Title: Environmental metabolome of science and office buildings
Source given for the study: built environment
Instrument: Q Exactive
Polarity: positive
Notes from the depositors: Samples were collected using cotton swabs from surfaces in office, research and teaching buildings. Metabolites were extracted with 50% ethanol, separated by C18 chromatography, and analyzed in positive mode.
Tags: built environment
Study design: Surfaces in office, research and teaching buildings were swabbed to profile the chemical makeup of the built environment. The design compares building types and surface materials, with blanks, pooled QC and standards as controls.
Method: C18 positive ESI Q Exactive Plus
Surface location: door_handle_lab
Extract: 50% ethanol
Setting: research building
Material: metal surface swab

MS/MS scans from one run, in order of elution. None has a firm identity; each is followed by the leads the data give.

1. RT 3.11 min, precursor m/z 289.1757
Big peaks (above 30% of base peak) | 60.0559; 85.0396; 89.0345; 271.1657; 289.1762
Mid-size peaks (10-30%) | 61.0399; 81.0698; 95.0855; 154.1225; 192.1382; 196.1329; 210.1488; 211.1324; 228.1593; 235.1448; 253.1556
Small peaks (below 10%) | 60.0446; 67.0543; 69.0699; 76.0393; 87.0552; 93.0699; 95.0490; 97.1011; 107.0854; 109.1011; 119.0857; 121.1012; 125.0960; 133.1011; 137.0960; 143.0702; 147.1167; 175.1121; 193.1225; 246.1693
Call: Losses from the precursor: H2O to 271.1657, 2 H2O to 253.1556, HNCO to 246.1693, 3 H2O to 235.1448. By mass alone: 154.1225 C9H16NO+, 147.1167 C11H15+, 143.0702 C7H11O3+, 137.0960 C9H13O+, 133.1011 C10H13+, 125.0960 C8H13O+, 121.1012 C9H13+, 119.0857 C9H11+, 109.1011 C8H13+, 107.0854 C8H11+, 97.1011 C7H13+, 95.0855 C7H11+, 95.0490 C6H7O+, 93.0699 C7H9+, 87.0552 C3H7N2O+, 85.0396 C3H5N2O+, 81.0698 C6H9+, 76.0393 C2H6NO2+, 69.0699 C5H9+, 67.0543 C5H7+, 60.0446 C2H6NO+. Formula: undetermined. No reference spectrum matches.

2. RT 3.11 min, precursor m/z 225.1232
Big peaks (above 30% of base peak) | 119.0854 [C9H11+]; 137.0959 [C9H13O+ (C2H4N2O2 lost)]
Mid-size peaks (10-30%) | 67.0543 [C5H7+]; 82.0287 [C4H4NO+]; 84.0443 [C4H6NO+]; 91.0541 [C7H7+]; 93.0698 [C7H9+]; 95.0854 [C7H11+]; 99.0440 [C5H7O2+]; 109.1011 [C8H13+]; 111.0803 [C7H11O+]; 123.0803 [C8H11O+]; 125.0959 [C8H13O+]; 127.0500 [C5H7N2O2+ (C6H10O lost)]; 149.0959 [C10H13O+ (CH4N2O2 lost)]; 180.1016 [C10H14NO2+ (CH3NO lost)]; 207.1375; 208.1326
Small peaks (below 10%) | 56.0497 [C3H6N+]; 69.0699 [C5H9+]; 71.0491 [C4H7O+]; 81.0698 [C6H9+]; 85.0647 [C5H9O+]; 95.0490 [C6H7O+]; 97.0647 [C6H9O+]; 105.0698 [C8H9+]; 107.0854 [C8H11+]; 109.0647 [C7H9O+]; 121.1011 [C9H13+]; 147.1166; 154.1224 [C9H16NO+ (C2HNO2 lost)]; 161.0959; 165.1273; 167.1064 [C10H15O2+ (CH2N2O lost)]; 189.1271; 225.1233 [precursor]
Call: Best ion formula, uncertain: C11H17N2O3+.
Chance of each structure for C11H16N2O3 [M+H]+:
Butalbital, C=CCC1(CC(C)C)C(=O)NC(=O)NC1=O: 0.35
Talbutal, C=CCC1(C(C)CC)C(=O)NC(=O)NC1=O: 0.07
Vinbarbital, CCC=C(C)C1(CC)C(=O)NC(=O)NC1=O: 0.06
something else: 0.52

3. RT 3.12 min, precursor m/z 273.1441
Big peaks (above 30% of base peak) | 140.1069 [C8H14NO+]; 230.1384 [C11H20NO4+ (HNCO lost)]
Mid-size peaks (10-30%) | 70.0651 [C4H8N+]; 95.0854 [C7H11+]; 97.1011 [C7H13+]; 123.0803 [C8H11O+]
Small peaks (below 10%) | 56.0497 [C3H6N+]; 81.0698 [C6H9+]; 116.0705 [C5H10NO2+]; 141.1102; 158.1173 [C8H16NO2+]; 183.1131 [C9H15N2O2+ (C3H6O3 lost)]; 226.1436
Call: Ion C12H21N2O5+, likely [M+H]+ of C12H20N2O5; structure open. Class: Carboxylic acids and derivatives.

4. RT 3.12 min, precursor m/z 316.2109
Big peaks (above 30% of base peak) | 76.0393 [C2H6NO2+]; 130.0862 [C6H12NO2+]
Mid-size peaks (10-30%) | 67.0543 [C5H7+]; 81.0698 [C6H9+]; 84.0807 [C5H10N+]; 86.0963 [C5H12N+]; 93.0698 [C7H9+]; 95.0854 [C7H11+]; 102.0913 [C5H12NO+]; 107.0854 [C8H11+]; 109.1011 [C8H13+]; 111.0554; 121.1011 [C9H13+]; 140.1068 [C8H14NO+]; 144.1018 [C7H14NO2+]; 158.1174 [C8H16NO2+]; 187.1480 [C14H19+]; 205.1584 [C14H21O+]; 209.1290; 214.1435 [C11H20NO3+]; 223.1426; 223.1679; 239.1396; 241.1423 [C13H21O4+ (C3H9NO lost)]; 267.1338; 281.1501; 285.1444; 298.1984; 316.2093 [precursor]
Small peaks (below 10%) | 111.0441 [C6H7O2+]; 145.1009 [C11H13+]; 154.1224 [C9H16NO+]; 172.1330 [C9H18NO2+]; 196.1330 [C11H18NO2+]; 205.1223 [C13H17O2+]; 298.1636
Call: Best ion formula, uncertain: C16H30NO5+.

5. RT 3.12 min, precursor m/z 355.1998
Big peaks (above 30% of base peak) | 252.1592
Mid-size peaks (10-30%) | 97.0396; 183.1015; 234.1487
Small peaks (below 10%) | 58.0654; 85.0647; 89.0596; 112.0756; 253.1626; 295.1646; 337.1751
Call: By mass alone: 112.0756 C6H10NO+, 97.0396 C4H5N2O+, 89.0596 C4H9O2+, 58.0654 C3H8N+. Formula candidates: C21H27N2O3+ (81% of fragment height). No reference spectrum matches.

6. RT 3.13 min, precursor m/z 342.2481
Big peaks (above 30% of base peak) | 57.0337 [C3H5O+]; 59.0494 [C3H7O+]; 70.0651; 73.0283 [C3H5O2+]; 75.0440 [C3H7O2+]; 76.0393; 81.0698 [C6H9+]; 85.0647 [C5H9O+]; 86.0963; 89.0595 [C4H9O2+]; 95.0855 [C7H11+]; 115.0753 [C6H11O2+]; 132.1018; 133.0858 [C6H13O3+]; 147.1167 [C11H15+]; 173.1170 [C9H17O3+]; 181.0494; 191.1277; 240.1592 [C13H22NO3+]; 249.1864; 267.1967; 325.2215 [C15H33O7+ (NH3 lost)]
Mid-size peaks (10-30%) | 93.0698 [C7H9+]; 95.0491 [C6H7O+]; 97.0648 [C6H9O+]; 99.0805 [C6H11O+]; 107.0854 [C8H11+]; 113.0595 [C6H9O2+]; 114.0662; 116.0707; 121.1010 [C9H13+]; 123.0803 [C8H11O+]; 163.0750 [C10H11O2+]; 165.1272 [C11H17O+]; 324.2169; 325.1768
Call: Composition C15H36NO7+; not identified further. A better scan would help confirm this.

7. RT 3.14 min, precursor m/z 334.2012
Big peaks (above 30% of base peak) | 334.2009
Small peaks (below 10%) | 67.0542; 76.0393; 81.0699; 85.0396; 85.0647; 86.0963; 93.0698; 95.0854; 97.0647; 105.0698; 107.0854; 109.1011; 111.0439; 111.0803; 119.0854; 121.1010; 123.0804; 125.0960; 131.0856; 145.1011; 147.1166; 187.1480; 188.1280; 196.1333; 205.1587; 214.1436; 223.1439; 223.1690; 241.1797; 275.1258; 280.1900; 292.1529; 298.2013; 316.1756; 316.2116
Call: Losses from the precursor: C5H7NO3 to 205.1587. By mass alone: 147.1166 C11H15+, 145.1011 C11H13+, 131.0856 C10H11+, 125.0960 C8H13O+, 123.0804 C8H11O+, 121.1010 C9H13+, 119.0854 C9H11+, 111.0803 C7H11O+, 111.0439 C6H7O2+, 109.1011 C8H13+, 107.0854 C8H11+, 105.0698 C8H9+, 97.0647 C6H9O+, 95.0854 C7H11+, 93.0698 C7H9+, 86.0963 C5H12N+, 85.0647 C5H9O+, 85.0396 C3H5N2O+, 81.0699 C6H9+, 76.0393 C2H6NO2+, 67.0542 C5H7+. Commonly read as 86.0963 (leucine or isoleucine immonium), though other structures fit. Formula: undetermined. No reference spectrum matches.

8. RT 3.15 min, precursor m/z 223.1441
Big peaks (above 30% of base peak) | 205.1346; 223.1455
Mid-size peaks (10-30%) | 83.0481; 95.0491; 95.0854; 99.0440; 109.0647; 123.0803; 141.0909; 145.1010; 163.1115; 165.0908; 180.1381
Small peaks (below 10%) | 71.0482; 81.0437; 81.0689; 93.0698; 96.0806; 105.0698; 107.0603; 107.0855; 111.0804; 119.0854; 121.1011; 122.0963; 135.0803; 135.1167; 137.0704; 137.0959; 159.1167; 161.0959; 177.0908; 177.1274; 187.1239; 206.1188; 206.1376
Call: Losses from the precursor: H2O to 205.1346, HNCO to 180.1381. By mass alone: 163.1115 C11H15O+, 159.1167 C12H15+, 145.1010 C11H13+, 141.0909 C8H13O2+, 137.0959 C9H13O+, 137.0704 C7H9N2O+, 135.1167 C10H15+, 135.0803 C9H11O+, 123.0803 C8H11O+, 122.0963 C8H12N+, 121.1011 C9H13+, 119.0854 C9H11+, 109.0647 C7H9O+, 107.0855 C8H11+, 107.0603 C6H7N2+, 105.0698 C8H9+, 99.0440 C5H7O2+, 96.0806 C6H10N+, 95.0854 C7H11+, 95.0491 C6H7O+, 93.0698 C7H9+. Formula: undetermined. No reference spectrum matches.

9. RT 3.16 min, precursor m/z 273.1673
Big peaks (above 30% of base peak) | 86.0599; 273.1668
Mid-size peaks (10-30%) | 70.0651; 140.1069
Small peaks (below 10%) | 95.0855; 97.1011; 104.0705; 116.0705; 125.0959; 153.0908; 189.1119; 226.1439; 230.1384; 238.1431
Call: By mass alone: 140.1069 C8H14NO+, 97.1011 C7H13+, 95.0855 C7H11+, 86.0599 C4H8NO+, 70.0651 C4H8N+. Commonly read as 70.0651 (proline immonium), though other structures fit. Formula: undetermined. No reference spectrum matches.

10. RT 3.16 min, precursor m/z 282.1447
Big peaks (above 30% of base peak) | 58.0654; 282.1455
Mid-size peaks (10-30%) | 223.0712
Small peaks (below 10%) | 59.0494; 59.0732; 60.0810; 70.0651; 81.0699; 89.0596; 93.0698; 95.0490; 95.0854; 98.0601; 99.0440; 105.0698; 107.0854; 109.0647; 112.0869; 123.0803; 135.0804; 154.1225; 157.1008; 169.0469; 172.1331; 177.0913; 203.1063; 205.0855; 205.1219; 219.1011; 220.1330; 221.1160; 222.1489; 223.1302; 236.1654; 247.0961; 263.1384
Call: Losses from the precursor: C3H9N to 223.0712. Formula candidates: C13H20N3O4+ (89% of fragment height). Top candidate: [M+H]+ of C13H19N3O4. Assuming C13H20N3O4+: main product ions: 223.0712 C10H11N2O4+, 205.0855 C12H13O3+, 177.0913 C11H13O2+, 172.1331 C9H18NO2+, 157.1008 C12H13+, 154.1225 C9H16NO+, 135.0804 C9H11O+, 123.0803 C8H11O+, 112.0869 C5H10N3+, 109.0647 C7H9O+, 107.0854 C8H11+, 105.0698 C8H9+, 99.0440 C5H7O2+, 98.0601 C5H8NO+, 95.0854 C7H11+, 95.0490 C6H7O+, 93.0698 C7H9+, 89.0596 C4H9O2+, 81.0699 C6H9+, 70.0651 C4H8N+, 60.0810 C3H10N+, 59.0494 C3H7O+, 58.0654 C3H8N+. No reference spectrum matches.

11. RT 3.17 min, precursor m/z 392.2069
Big peaks (above 30% of base peak) | 392.2064 [precursor]
Mid-size peaks (10-30%) | 374.1966 [C21H28NO5+ (H2O lost)]
Small peaks (below 10%) | 70.0671; 71.0875; 85.0668; 93.0721; 95.0514; 95.0877; 97.0670; 99.0463; 101.0621; 107.0878; 109.0672; 111.0465; 121.0421; 123.0828; 128.0731; 129.0571; 139.0528; 148.0631; 149.0259; 149.0986; 150.0293; 167.0340 [C8H7O4+]; 185.0808 [C9H13O4+]; 186.0858; 188.0914 [C8H14NO4+]; 203.0913 [C9H15O5+]; 216.1221 [C10H18NO4+]; 228.0854; 230.1382 [C11H20NO4+]; 320.1858 [C18H26NO4+ (C3H4O2 lost)]; 356.1306; 356.1867 [C21H26NO4+ (2 H2O lost)]; 373.1612; 375.1939
Call: Best ion formula, uncertain: C21H30NO6+. The call may need more than this one scan.

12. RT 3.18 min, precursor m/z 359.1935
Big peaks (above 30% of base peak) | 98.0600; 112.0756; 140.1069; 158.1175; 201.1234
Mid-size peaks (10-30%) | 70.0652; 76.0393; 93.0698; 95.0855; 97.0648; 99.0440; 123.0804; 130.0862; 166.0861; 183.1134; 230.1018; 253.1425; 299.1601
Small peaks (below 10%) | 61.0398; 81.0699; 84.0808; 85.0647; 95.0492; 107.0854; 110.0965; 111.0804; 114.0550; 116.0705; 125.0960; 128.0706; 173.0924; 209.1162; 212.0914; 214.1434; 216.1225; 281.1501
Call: By mass alone: 173.0924 C7H13N2O3+, 158.1175 C8H16NO2+, 140.1069 C8H14NO+, 130.0862 C6H12NO2+, 128.0706 C6H10NO2+, 125.0960 C8H13O+, 123.0804 C8H11O+, 116.0705 C5H10NO2+, 114.0550 C5H8NO2+, 112.0756 C6H10NO+, 111.0804 C7H11O+, 110.0965 C7H12N+, 107.0854 C8H11+, 99.0440 C5H7O2+, 98.0600 C5H8NO+, 97.0648 C6H9O+, 95.0855 C7H11+, 95.0492 C6H7O+, 93.0698 C7H9+, 85.0647 C5H9O+, 84.0808 C5H10N+, 81.0699 C6H9+, 76.0393 C2H6NO2+, 70.0652 C4H8N+. Formula: undetermined. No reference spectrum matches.

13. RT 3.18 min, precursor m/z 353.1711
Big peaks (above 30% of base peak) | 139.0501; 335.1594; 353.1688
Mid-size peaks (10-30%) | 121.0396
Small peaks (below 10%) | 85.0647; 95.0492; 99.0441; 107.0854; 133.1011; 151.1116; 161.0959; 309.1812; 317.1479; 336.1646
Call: Formula candidates: C17H25N2O6+ (85% of fragment height). Top candidate: [M+H]+ of C17H24N2O6. Assuming C17H25N2O6+: fragment formulas: 335.1594 C17H23N2O5+, 309.1812 C16H25N2O4+, 161.0959 C11H13O+, 151.1116 C10H15O+, 139.0501 C6H7N2O2+, 133.1011 C10H13+, 121.0396 C6H5N2O+, 107.0854 C8H11+, 99.0441 C5H7O2+, 95.0492 C6H7O+, 85.0647 C5H9O+. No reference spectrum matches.

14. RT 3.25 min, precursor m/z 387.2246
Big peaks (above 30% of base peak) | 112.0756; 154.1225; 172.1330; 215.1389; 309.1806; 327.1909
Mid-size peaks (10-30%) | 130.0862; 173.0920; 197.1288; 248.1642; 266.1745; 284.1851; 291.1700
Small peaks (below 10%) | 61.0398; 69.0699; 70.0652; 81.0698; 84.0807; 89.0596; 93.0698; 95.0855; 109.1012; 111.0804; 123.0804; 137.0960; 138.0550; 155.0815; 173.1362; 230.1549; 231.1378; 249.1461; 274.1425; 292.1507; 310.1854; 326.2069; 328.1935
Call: By mass alone: 173.0920 C7H13N2O3+, 172.1330 C9H18NO2+, 154.1225 C9H16NO+, 137.0960 C9H13O+, 130.0862 C6H12NO2+, 112.0756 C6H10NO+, 109.1012 C8H13+, 95.0855 C7H11+, 70.0652 C4H8N+. Formula: undetermined. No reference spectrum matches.

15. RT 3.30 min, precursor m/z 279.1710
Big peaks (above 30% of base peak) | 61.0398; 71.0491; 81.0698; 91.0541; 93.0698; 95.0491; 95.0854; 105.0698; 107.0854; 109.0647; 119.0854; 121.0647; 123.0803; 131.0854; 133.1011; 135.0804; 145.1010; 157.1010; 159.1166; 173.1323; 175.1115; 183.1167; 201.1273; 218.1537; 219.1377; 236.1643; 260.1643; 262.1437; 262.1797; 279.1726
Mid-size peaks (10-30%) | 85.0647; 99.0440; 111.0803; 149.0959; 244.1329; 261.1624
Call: Losses from the precursor: NH3 to 262.1437, H2O + NH3 to 244.1329, HNCO to 236.1643. Formula candidates: C15H23N2O3+ (95% of fragment height). Top candidate: [M+H]+ of C15H22N2O3. Assuming C15H23N2O3+: main product ions: 262.1437 C15H20NO3+, 244.1329 C15H18NO2+, 236.1643 C14H22NO2+, 219.1377 C14H19O2+, 218.1537 C14H20NO+, 201.1273 C14H17O+, 183.1167 C14H15+, 175.1115 C12H15O+, 173.1323 C13H17+, 159.1166 C12H15+, 157.1010 C12H13+, 149.0959 C10H13O+, 145.1010 C11H13+, 135.0804 C9H11O+, 133.1011 C10H13+, 131.0854 C10H11+, 123.0803 C8H11O+, 121.0647 C8H9O+, 119.0854 C9H11+, 111.0803 C7H11O+, 109.0647 C7H9O+, 107.0854 C8H11+, 105.0698 C8H9+, 99.0440 C5H7O2+, 95.0854 C7H11+, 95.0491 C6H7O+, 93.0698 C7H9+, 91.0541 C7H7+, 85.0647 C5H9O+, 81.0698 C6H9+, 71.0491 C4H7O+. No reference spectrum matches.

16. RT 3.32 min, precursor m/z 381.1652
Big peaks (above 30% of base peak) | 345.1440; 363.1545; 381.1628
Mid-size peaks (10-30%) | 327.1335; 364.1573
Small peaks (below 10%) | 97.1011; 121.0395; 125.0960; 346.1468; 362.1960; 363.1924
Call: Losses from the precursor: H2O to 363.1545, 2 H2O to 345.1440, 3 H2O to 327.1335. Formula candidates: C18H25N2O7+ (73% of fragment height). Top candidate: [M+H]+ of C18H24N2O7. Assuming C18H25N2O7+: peaks explained: 363.1545 C18H23N2O6+, 345.1440 C18H21N2O5+, 327.1335 C18H19N2O4+, 125.0960 C8H13O+, 121.0395 C6H5N2O+, 97.1011 C7H13+. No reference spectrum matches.
